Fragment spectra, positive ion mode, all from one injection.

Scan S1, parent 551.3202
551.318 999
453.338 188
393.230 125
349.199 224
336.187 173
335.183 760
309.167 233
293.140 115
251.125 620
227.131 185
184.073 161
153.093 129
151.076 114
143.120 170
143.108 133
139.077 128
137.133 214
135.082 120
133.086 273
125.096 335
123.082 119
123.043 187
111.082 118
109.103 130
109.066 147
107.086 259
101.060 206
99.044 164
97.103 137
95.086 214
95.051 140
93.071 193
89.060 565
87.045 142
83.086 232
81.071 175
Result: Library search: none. No formula scored well. Fragments with one fitting formula: 151.076 C9H11O2+, 137.133 C10H17+, 107.086 C8H11+, 101.060 C5H9O2+, 99.044 C5H7O2+, 95.086 C7H11+, 89.060 C4H9O2+, 83.086 C6H11+. Observed at 4.4 min.

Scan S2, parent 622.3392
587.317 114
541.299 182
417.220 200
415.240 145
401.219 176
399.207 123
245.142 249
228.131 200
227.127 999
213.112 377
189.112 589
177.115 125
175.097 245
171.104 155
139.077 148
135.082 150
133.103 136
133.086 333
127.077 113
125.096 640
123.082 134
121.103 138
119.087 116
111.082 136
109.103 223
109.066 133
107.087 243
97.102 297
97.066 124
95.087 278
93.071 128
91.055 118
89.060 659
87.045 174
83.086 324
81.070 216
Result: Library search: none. No formula scored well. Fragments with one fitting formula: 97.102 C7H13+, 89.060 C4H9O2+, 83.086 C6H11+, 81.070 C6H9+. Observed at 4.4 min.

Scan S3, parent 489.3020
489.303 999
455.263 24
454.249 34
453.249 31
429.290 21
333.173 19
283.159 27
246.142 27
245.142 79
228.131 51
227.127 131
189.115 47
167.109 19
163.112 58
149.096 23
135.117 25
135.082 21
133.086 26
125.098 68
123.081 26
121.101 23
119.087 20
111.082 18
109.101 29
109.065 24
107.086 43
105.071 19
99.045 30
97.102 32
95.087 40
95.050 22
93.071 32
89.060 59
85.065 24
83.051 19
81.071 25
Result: Best ion formula, uncertain: C23H46NaO9+. This ion alone may not settle the call. Observed at 4.4 min.

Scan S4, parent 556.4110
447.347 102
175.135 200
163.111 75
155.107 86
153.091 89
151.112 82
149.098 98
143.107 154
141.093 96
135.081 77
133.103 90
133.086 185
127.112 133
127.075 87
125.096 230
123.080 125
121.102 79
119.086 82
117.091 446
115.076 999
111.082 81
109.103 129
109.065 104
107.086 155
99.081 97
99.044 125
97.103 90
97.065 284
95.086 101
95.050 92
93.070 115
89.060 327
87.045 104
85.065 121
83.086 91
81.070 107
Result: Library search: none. No formula scored well. Fragments with one fitting formula: 155.107 C9H15O2+, 143.107 C8H15O2+, 127.112 C8H15O+, 119.086 C9H11+, 117.091 C6H13O2+, 115.076 C6H11O2+, 109.065 C7H9O+, 107.086 C8H11+, 99.081 C6H11O+, 99.044 C5H7O2+, 97.065 C6H9O+, 95.086 C7H11+, 95.050 C6H7O+, 93.070 C7H9+, 89.060 C4H9O2+, 85.065 C5H9O+, 83.086 C6H11+, 81.070 C6H9+. Observed at 4.4 min.

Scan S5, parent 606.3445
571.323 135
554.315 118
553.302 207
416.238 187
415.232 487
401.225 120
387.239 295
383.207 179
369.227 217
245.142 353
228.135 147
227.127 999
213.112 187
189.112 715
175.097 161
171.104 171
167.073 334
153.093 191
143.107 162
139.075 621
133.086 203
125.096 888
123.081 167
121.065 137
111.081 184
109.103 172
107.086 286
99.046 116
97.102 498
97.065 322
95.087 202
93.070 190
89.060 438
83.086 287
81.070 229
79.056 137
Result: Best ion formula, uncertain: C29H52NO12+. (p = 0.81). Observed at 4.4 min.
Annotated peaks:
553.302: C29H45O10+ (loss of 2 H2O + NH3)
415.232: C21H35O8+ (loss of C8H17NO4)
387.239: C20H35O7+
383.207: C20H31O7+
369.227: C20H33O6+
245.142: C15H19NO2+•
227.127: C12H19O4+
213.112: C11H17O4+
189.112: C9H17O4+
175.097: C8H15O4+
171.104: C12H13N+•
167.073: C12H9N+•
143.107: C8H15O2+
139.075: C8H11O2+
121.065: C8H9O+
111.081: C7H11O+
107.086: C8H11+
97.102: C7H13+
97.065: C6H9O+
93.070: C7H9+
89.060: C4H9O2+
83.086: C6H11+
81.070: C6H9+

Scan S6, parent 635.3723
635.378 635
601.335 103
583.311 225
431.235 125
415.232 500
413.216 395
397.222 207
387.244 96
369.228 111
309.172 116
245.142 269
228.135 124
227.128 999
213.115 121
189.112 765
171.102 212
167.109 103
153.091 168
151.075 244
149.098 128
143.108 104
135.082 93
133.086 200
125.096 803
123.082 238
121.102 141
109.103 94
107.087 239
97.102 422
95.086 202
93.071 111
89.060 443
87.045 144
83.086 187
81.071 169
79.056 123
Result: Best ion formula, uncertain: C35H51N6O3S+. The call may need more than this one scan. (p = 0.60). Observed at 4.4 min.
Possible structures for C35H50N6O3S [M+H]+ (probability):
CC(C)c1nc(CN(C)C(=O)NC(CCN2CCOCC2)C(=O)NC(CCC(N)Cc2ccccc2)Cc2ccccc2)cs1 (0.40)
other (0.60)
Annotated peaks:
635.378: C35H51N6O3S+ (precursor)
601.335: C34H45N6O2S+ (loss of CH6O)
415.232: C25H35O3S+
413.216: C25H33O3S+
369.228: C21H29N4O2+
245.142: C15H19NO2+•
228.135: C10H18N3O3+
227.128: C10H17N3O3+•
213.115: C14H15NO+•
171.102: C9H15O3+
151.075: C9H11O2+
97.102: C7H13+
95.086: C7H11+
87.045: C4H7O2+
83.086: C6H11+

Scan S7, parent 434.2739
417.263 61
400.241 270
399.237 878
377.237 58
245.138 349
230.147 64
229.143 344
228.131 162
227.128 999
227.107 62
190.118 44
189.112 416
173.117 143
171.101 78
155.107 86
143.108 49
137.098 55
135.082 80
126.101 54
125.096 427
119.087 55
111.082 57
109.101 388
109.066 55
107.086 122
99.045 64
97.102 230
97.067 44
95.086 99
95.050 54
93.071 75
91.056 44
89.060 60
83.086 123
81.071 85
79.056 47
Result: Ion C21H40NO8+, likely [M+NH4]+ of C21H36O8; structure open. (p = 0.99). Observed at 4.4 min.
Annotated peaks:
399.237: C21H35O7+ (loss of H2O + NH3)
245.138: C12H21O5+ (loss of C9H19NO3)
229.143: C12H21O4+
227.128: C12H19O4+
227.107: C15H15O2+
189.112: C9H17O4+
173.117: C9H17O3+
171.101: C9H15O3+
155.107: C9H15O2+
109.101: C8H13+
107.086: C8H11+
97.102: C7H13+
95.086: C7H11+
89.060: C4H9O2+
83.086: C6H11+

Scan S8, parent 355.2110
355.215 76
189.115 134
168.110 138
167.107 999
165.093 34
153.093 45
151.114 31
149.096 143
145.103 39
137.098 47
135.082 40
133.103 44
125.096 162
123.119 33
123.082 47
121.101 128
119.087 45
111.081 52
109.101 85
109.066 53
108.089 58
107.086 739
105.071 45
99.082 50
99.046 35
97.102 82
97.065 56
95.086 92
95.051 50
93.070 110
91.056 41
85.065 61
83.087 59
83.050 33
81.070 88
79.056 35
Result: Ion C19H31O6+, likely [M+H]+ of C19H30O6; structure open. (p = 0.87). Observed at 4.4 min.
Annotated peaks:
355.215: C19H31O6+ (precursor)
167.107: C10H15O2+ (loss of C9H16O4)
149.096: C10H13O+
111.081: C7H11O+
109.101: C8H13+
107.086: C8H11+
97.102: C7H13+
97.065: C6H9O+
95.086: C7H11+
93.070: C7H9+
85.065: C5H9O+
81.070: C6H9+

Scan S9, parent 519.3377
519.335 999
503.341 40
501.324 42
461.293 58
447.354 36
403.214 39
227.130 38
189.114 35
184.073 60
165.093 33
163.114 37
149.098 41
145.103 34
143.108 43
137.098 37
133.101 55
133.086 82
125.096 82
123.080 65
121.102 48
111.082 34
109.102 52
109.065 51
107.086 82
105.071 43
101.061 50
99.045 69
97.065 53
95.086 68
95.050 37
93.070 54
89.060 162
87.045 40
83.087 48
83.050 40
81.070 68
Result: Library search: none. No formula scored well. Fragments with one fitting formula: 109.102 C8H13+, 109.065 C7H9O+, 107.086 C8H11+, 99.045 C5H7O2+, 97.065 C6H9O+, 95.086 C7H11+, 93.070 C7H9+, 89.060 C4H9O2+, 81.070 C6H9+. Observed at 4.4 min.

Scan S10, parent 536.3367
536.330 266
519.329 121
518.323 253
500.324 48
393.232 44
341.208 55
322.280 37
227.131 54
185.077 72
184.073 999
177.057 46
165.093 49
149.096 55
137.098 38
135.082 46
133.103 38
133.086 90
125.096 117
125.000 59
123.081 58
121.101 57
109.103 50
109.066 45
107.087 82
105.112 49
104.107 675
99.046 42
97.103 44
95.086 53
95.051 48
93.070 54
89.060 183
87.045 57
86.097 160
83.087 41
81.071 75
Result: A weak lead: LPC 18:2;O, C26H50NO8P, [M+H]+. (p = 0.79). Observed at 4.4 min.
Annotated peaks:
536.330: C26H51NO8P+ (precursor)
518.323: C26H49NO7P+ (loss of H2O)
341.208: C15H34O6P+ (loss of C11H17NO2)
184.073: C5H15NO4P+
149.096: C10H13O+
125.000: C2H6O4P+
104.107: C5H14NO+
95.086: C7H11+
93.070: C7H9+
89.060: C4H9O2+
87.045: C4H7O2+
86.097: C5H12N+

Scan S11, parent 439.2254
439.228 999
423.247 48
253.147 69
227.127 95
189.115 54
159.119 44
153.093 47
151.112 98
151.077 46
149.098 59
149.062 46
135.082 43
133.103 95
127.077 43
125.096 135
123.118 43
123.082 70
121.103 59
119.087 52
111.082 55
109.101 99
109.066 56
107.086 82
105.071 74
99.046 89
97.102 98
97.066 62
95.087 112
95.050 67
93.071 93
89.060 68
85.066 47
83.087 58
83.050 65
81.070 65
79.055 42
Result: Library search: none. No formula scored well. Fragments with one fitting formula: 151.112 C10H15O+, 109.101 C8H13+, 107.086 C8H11+, 97.102 C7H13+, 95.050 C6H7O+, 89.060 C4H9O2+, 81.070 C6H9+. Observed at 4.4 min.

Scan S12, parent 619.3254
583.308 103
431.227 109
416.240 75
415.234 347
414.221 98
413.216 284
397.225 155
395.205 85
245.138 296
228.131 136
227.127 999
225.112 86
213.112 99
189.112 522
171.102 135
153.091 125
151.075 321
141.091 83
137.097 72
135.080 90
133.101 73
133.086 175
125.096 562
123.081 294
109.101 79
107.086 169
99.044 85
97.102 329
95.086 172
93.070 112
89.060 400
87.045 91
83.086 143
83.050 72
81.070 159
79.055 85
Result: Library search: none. No formula scored well. Fragments with one fitting formula: 171.102 C9H15O3+, 109.101 C8H13+, 107.086 C8H11+, 99.044 C5H7O2+, 97.102 C7H13+, 95.086 C7H11+, 93.070 C7H9+, 89.060 C4H9O2+, 87.045 C4H7O2+, 83.086 C6H11+, 83.050 C5H7O+, 81.070 C6H9+, 79.055 C6H7+. Observed at 4.4 min.

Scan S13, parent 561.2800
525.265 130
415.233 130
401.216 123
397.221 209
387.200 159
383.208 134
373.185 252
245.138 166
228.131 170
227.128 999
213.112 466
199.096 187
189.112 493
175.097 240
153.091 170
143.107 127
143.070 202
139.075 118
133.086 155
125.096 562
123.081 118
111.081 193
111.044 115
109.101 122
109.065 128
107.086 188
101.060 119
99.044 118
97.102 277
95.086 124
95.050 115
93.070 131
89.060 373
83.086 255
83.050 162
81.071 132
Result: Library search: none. Ranked ion formulas (unconfirmed): C29H41N2O9+, score 0.88. If right, neutral C29H40N2O9, [M+H]+. If C29H41N2O9+: main product ions: 415.233 C21H35O8+, 397.221 C21H33O7+, 383.208 C20H31O7+, 373.185 C18H29O8+, 245.138 C12H21O5+, 227.128 C12H19O4+, 213.112 C11H17O4+, 199.096 C10H15O4+, 189.112 C9H17O4+, 175.097 C8H15O4+, 153.091 C9H13O2+, 143.107 C8H15O2+, 143.070 C7H11O3+, 139.075 C8H11O2+, 111.081 C7H11O+, 111.044 C6H7O2+, 109.101 C8H13+, 109.065 C7H9O+, 107.086 C8H11+, 101.060 C5H9O2+, 99.044 C5H7O2+, 97.102 C7H13+, 95.086 C7H11+, 95.050 C6H7O+, 93.070 C7H9+, 89.060 C4H9O2+, 83.086 C6H11+, 83.050 C5H7O+, 81.071 C6H9+. Observed at 4.4 min.

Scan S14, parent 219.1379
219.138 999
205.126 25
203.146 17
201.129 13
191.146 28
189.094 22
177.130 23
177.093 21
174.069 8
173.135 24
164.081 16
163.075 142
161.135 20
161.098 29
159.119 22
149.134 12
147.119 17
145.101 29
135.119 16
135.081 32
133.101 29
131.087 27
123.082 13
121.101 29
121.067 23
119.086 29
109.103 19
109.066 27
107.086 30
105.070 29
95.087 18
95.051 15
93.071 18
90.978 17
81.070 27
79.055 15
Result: Ion formula C14H19O2+; adduct and structure open. Observed at 4.4 min.

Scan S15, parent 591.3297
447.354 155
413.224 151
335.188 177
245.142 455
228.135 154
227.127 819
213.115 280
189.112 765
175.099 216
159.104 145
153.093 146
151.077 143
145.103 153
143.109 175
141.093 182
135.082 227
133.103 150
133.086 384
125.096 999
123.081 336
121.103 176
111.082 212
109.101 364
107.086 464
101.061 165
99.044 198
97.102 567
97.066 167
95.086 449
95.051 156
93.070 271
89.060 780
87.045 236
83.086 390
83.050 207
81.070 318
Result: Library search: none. No formula scored well. Fragments with one fitting formula: 109.101 C8H13+, 107.086 C8H11+, 99.044 C5H7O2+, 97.102 C7H13+, 95.086 C7H11+, 93.070 C7H9+, 89.060 C4H9O2+, 87.045 C4H7O2+, 83.086 C6H11+, 83.050 C5H7O+, 81.070 C6H9+. Observed at 4.4 min.

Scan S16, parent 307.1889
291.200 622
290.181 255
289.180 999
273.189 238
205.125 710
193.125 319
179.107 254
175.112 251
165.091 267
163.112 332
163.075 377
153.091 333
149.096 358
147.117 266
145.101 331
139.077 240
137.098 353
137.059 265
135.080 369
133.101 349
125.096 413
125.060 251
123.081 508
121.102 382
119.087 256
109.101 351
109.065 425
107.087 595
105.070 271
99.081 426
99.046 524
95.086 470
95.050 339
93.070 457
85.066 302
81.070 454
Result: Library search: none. No formula scored well. Mass differences fit H2O to 289.180. Fragments with one fitting formula: 163.112 C11H15O+, 149.096 C10H13O+, 147.117 C11H15+, 145.101 C11H13+, 125.060 C7H9O2+, 109.101 C8H13+, 109.065 C7H9O+, 105.070 C8H9+, 99.081 C6H11O+, 95.086 C7H11+, 95.050 C6H7O+, 93.070 C7H9+, 81.070 C6H9+. Observed at 4.5 min.

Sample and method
Species: Homo sapiens
Mass spectrometer: Q Exactive
Study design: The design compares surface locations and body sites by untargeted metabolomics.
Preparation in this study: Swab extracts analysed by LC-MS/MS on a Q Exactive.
This injection: material: skin swab; area: right
Study: MS Human habitat Group 3
Tags: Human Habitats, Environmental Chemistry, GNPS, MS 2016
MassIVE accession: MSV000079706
